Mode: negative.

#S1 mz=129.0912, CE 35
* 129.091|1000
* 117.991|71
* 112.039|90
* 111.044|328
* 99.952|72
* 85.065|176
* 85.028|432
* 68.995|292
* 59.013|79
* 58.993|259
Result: Likely formula C7H14O2 ([M-H]-, ion C7H13O2-). The spectrum may be mixed. Observed at 6.9 min.

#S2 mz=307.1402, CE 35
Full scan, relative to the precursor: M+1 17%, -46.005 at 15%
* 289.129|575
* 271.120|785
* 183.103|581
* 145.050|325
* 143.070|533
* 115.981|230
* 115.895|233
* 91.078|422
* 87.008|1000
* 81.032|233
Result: Losses from the precursor: H2O to 289.129, 2 H2O to 271.120. Formula candidates: C13H23O8- (80% of fragment height); C14H19N4O4- (87% of fragment height). Assuming C13H23O8-: assigned ions: 289.129 C13H21O7-, 271.120 C13H19O6-, 183.103 C10H15O3-, 145.050 C6H9O4-, 143.070 C7H11O3-, 91.078 C4H11O2-, 87.008 C3H3O3-. Observed at 6.5 min.

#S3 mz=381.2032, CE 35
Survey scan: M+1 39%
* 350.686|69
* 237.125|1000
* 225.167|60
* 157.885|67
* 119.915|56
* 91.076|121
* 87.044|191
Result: By mass alone: 91.076 C4H11O2-, 87.044 C4H7O2-. Formula candidates: C19H29N2O6- (73% of fragment height). Observed at 6.7 min.

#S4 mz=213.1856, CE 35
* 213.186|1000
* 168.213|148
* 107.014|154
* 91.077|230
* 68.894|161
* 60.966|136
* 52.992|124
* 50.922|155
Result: Ion formula probably C13H25O2-. The spectrum may be mixed. Observed at 6.8 min.

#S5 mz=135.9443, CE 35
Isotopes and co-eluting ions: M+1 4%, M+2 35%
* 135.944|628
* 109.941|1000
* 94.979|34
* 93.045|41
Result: Reads as inorganic or metal-containing ion. Observed at 6.3 min.

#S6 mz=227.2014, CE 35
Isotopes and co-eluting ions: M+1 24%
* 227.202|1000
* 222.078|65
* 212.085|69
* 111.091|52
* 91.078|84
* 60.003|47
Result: Ion formula probably C14H27O2-. Observed at 6.8 min.

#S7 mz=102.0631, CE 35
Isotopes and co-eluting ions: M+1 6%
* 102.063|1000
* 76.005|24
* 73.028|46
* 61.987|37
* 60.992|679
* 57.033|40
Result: Unassigned. Observed at 6.1 min.

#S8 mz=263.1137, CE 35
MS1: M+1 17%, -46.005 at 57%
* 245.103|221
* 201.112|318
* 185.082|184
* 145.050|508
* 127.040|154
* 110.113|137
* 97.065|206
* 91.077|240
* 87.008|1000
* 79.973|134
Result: Ion formula probably C11H19O7-. Observed at 6.1 min.
Assigned peaks: 87.008 C3H3O3-; 91.077 C4H11O2-; 97.065 C6H9O-; 127.040 C6H7O3-; 145.050 C6H9O4-; 185.082 C9H13O4- (C2H6O3 lost); 245.103 C11H17O6- (H2O lost)

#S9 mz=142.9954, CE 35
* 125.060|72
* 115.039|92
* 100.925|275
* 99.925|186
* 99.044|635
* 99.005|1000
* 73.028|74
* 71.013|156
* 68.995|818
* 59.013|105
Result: Losses from the precursor: CO2 to 99.005, C2H2O3 to 68.995. By mass alone: 71.013 C3H3O2-, 59.013 C2H3O2-. The spectrum may be mixed. Observed at 5.7 min.

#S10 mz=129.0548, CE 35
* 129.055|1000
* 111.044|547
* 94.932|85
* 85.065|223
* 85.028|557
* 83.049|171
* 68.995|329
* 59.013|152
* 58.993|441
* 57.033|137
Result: Ion formula probably C6H9O3-. The spectrum may be mixed. Observed at 6.8 min.
Assigned peaks: 57.033 C3H5O- (C3H4O2 lost); 59.013 C2H3O2- (C4H6O lost); 83.049 C5H7O- (CH2O2 lost); 85.028 C4H5O2- (C2H4O lost); 85.065 C5H9O- (CO2 lost); 111.044 C6H7O2- (H2O lost); 129.055 precursor

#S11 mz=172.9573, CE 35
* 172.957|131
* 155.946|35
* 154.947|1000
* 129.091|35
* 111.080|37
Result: Losses from the precursor: H2O to 154.947. Formula candidates: C7H3Cl2O- (42% of fragment height). The first would be C7H4Cl2O as [M-H]-. Observed at 6.1 min.

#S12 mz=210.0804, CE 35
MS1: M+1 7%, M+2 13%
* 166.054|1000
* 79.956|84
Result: Formula candidates: C7H16NO4S- (84% of fragment height). The first would be C7H17NO4S as [M-H]-. Observed at 5.7 min.

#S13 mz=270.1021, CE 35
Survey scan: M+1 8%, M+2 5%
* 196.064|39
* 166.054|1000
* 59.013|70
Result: By mass alone: 59.013 C2H3O2-. Formula candidates: C9H20NO6S- (80% of fragment height); C11H17N3O3P- (80% of fragment height). Observed at 5.8 min.

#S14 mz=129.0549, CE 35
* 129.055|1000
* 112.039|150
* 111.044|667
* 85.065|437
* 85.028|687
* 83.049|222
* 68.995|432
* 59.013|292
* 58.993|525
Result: Ion formula probably C6H9O3-. The spectrum may be mixed. Observed at 6.0 min.
Assigned peaks: 59.013 C2H3O2- (C4H6O lost); 83.049 C5H7O- (CH2O2 lost); 85.028 C4H5O2- (C2H4O lost); 85.065 C5H9O- (CO2 lost); 111.044 C6H7O2- (H2O lost); 129.055 precursor

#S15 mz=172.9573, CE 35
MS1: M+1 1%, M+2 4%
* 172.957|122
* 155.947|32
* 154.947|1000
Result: Losses from the precursor: H2O to 154.947. Formula candidates: C7H3Cl2O- (46% of fragment height). The first would be C7H4Cl2O as [M-H]-. Observed at 6.9 min.

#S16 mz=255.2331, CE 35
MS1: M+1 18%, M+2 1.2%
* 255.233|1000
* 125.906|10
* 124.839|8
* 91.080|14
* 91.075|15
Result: Ion formula probably C16H31O2-. Observed at 6.3 min.

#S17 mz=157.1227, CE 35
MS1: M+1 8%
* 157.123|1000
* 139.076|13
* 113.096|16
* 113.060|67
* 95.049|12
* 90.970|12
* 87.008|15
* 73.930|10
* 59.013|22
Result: Likely formula C9H18O2 ([M-H]-, ion C9H17O2-). A better scan would help confirm this. Observed at 5.6 min.
Assigned peaks: 59.013 C2H3O2- (C7H14 lost); 95.049 C6H7O- (C3H10O lost); 113.060 C6H9O2- (C3H8 lost); 113.096 C7H13O- (C2H4O lost); 157.123 precursor

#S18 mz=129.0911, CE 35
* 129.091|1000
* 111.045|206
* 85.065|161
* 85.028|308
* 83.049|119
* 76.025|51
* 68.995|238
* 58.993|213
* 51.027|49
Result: Likely formula C7H14O2 ([M-H]-, ion C7H13O2-). The spectrum may be mixed. Observed at 6.3 min.

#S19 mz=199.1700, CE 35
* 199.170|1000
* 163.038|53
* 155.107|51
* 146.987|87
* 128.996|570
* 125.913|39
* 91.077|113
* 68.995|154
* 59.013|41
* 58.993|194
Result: Ion formula probably C12H23O2-. This spectrum alone may not be enough to confirm it. The spectrum may be mixed. Observed at 6.7 min.

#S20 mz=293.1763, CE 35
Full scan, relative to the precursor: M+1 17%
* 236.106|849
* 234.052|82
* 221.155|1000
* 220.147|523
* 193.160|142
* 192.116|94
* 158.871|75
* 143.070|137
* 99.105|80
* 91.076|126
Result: [M-H]- of C17H26O4; a weak lead is CC(C)(C)C1=CC(O)(CCC(=O)O)C=C(C(C)(C)C)C1=O or something close to it. Observed at 6.2 min.
Assigned peaks: 91.076 C4H11O2-; 143.070 C7H11O3-; 193.160 C13H21O-; 221.155 C14H21O2- (C3H4O2 lost)
Chance of each structure for C17H26O4 [M-H]-: CC(C)(C)C1=CC(O)(CCC(=O)O)C=C(C(C)(C)C)C1=O 0.33; 2-(3,5-ditert-butyl-4-hydroxyphenoxy)propanoic acid, CC(Oc1cc(C(C)(C)C)c(O)c(C(C)(C)C)c1)C(=O)O 0.10; something else 0.57

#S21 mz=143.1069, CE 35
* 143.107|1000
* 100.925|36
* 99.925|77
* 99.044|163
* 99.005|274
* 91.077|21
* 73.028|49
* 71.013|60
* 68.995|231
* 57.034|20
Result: By mass alone: 91.077 C4H11O2-, 73.028 C3H5O2-, 71.013 C3H3O2-, 57.034 C3H5O-. The spectrum may be mixed. Observed at 5.7 min.

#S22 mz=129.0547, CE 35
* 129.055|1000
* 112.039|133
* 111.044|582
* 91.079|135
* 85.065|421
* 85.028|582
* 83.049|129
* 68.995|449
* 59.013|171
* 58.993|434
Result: Ion formula probably C6H9O3-. The spectrum may be mixed. Observed at 6.4 min.

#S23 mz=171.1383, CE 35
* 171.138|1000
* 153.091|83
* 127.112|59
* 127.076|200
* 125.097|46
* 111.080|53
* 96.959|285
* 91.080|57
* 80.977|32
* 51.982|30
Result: Ion formula probably C10H19O2-. The spectrum may be mixed. Observed at 5.8 min.

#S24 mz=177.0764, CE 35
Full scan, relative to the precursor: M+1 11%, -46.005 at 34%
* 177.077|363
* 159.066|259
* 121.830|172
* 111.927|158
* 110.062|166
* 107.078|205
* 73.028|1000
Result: Losses from the precursor: H2O to 159.066. Formula candidates: C7H13O5- (47% of fragment height). Assuming C7H13O5-: fragments: 159.066 C7H11O4-, 73.028 C3H5O2-. Observed at 6.4 min.

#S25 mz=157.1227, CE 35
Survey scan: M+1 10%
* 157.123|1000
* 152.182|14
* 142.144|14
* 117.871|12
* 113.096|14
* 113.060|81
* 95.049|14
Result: Formula candidates: C9H17O2- (60% of fragment height). The first would be C9H18O2 as [M-H]-. Assuming C9H17O2-: fragment formulas: 113.096 C7H13O-, 113.060 C6H9O2-, 95.049 C6H7O-. Observed at 6.1 min.

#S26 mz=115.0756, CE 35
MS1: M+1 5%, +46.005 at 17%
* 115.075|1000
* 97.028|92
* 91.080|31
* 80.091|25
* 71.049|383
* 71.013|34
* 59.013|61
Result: Losses from the precursor: C4H8 to 59.013. Formula candidates: C6H11O2- (62% of fragment height). The first would be C6H12O2 as [M-H]-. Assuming C6H11O2-: assigned ions: 71.049 C4H7O-, 71.013 C3H3O2-, 59.013 C2H3O2-. Observed at 6.2 min.

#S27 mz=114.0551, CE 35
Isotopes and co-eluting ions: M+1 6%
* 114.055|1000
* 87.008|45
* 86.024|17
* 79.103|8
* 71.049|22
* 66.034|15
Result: Losses from the precursor: C2H4 to 86.024, HNCO to 71.049. By mass alone: 86.024 C3H4NO2-. Observed at 6.5 min.

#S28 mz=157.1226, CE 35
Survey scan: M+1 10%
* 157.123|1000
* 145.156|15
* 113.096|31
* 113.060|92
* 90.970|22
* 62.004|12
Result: Ion formula probably C9H17O2-. Observed at 6.9 min.
Assigned peaks: 113.060 C6H9O2- (C3H8 lost); 113.096 C7H13O- (C2H4O lost); 157.123 precursor
Chance of each structure for C9H18O2 [M-H]-: 3,5,5-trimethyl-hexanoic acid, CC(CC(=O)O)CC(C)(C)C 0.36; something else 0.64

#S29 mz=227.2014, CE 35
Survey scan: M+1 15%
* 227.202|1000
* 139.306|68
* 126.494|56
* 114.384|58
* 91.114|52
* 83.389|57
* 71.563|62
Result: Ion formula probably C14H27O2-. A better scan would help confirm this. Observed at 6.0 min.

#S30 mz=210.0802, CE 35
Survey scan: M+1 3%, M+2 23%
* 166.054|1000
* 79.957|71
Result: Formula candidates: C7H16NO4S- (92% of fragment height). The first would be C7H17NO4S as [M-H]-. Observed at 6.5 min.

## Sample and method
Sample origin: Mus musculus
Mass spectrometer: Thermo Q Exactive Orbitrap
Run details: treatment: IL-2 and IL-15 stimulation; material: primary NK cells from spleen
Data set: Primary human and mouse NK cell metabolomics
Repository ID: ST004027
